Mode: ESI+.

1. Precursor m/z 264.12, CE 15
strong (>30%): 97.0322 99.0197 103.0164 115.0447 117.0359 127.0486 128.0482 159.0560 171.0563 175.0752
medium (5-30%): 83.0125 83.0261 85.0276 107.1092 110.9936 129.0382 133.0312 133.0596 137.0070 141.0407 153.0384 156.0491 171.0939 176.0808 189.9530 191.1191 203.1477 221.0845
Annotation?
No confident match or formula. Retention 449 s.

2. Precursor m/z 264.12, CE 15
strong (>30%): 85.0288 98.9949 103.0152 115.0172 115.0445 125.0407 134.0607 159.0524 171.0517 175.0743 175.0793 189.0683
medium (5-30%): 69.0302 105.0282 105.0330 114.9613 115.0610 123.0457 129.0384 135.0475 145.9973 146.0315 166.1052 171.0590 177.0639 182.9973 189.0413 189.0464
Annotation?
Unassigned. Retention 453 s.

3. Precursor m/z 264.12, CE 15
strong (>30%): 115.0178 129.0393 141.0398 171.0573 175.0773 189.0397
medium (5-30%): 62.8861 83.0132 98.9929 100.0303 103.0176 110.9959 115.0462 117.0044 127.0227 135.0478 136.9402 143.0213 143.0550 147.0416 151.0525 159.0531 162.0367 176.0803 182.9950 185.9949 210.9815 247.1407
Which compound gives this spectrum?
No annotation. Retention 451 s.

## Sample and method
Mass spectrometer: Waters SYNAPT G2-S
